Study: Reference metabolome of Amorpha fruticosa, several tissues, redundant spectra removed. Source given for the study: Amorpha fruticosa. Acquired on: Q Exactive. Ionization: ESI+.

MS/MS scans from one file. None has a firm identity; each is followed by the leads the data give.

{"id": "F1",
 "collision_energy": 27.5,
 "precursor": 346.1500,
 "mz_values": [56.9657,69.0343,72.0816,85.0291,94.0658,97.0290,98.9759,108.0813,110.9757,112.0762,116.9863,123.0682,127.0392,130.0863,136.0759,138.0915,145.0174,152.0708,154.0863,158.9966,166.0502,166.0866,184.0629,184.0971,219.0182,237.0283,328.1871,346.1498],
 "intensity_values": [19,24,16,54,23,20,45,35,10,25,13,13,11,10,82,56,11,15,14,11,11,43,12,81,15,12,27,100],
 "assignment": ["","C4H5O+","C4H10N+","C4H5O2+","C6H8N+","C5H5O2+","","C7H10N+","","C6H10NO+","","C7H9NO+•","C6H7O3+","C6H12NO2+","C8H10NO+","C8H12NO+","","C8H10NO2+","C8H12NO2+","","C8H8NO3+","C9H12NO2+","","C9H14NO3+","","","","precursor"]}
Result: Tentative composition C15H24NO8+.
Candidates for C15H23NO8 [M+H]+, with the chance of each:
- COCc1c(CO)cnc(C)c1OC1OC(CO)C(O)C(O)C1O (14%)
- none of these (86%)

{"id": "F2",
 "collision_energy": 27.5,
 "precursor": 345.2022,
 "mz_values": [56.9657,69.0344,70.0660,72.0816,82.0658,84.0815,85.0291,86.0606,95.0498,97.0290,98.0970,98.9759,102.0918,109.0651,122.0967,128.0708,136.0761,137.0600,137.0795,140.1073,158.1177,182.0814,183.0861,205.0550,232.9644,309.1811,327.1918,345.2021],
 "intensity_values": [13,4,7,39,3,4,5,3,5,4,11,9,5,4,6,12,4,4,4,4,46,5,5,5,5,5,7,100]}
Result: Mass differences fit H2O to 327.1918, 2 H2O to 309.1811. Fragments with one fitting formula: 158.1177 C8H16NO2+, 140.1073 C8H14NO+, 137.0600 C8H9O2+, 136.0761 C8H10NO+, 128.0708 C6H10NO2+, 122.0967 C8H12N+, 109.0651 C7H9O+, 102.0918 C5H12NO+, 98.0970 C6H12N+, 97.0290 C5H5O2+, 86.0606 C4H8NO+.

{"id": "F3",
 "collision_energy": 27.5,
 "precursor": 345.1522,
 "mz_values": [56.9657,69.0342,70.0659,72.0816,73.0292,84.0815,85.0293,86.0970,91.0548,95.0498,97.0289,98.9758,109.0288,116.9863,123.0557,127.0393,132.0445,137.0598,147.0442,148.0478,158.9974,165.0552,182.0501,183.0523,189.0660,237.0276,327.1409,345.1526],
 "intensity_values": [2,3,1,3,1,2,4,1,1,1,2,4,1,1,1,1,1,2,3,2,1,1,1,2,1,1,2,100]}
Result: Mass differences fit H2O to 327.1409. Fragments with one fitting formula: 127.0393 C6H7O3+, 123.0557 C6H7N2O+, 109.0288 C6H5O2+, 97.0289 C5H5O2+, 86.0970 C5H12N+.
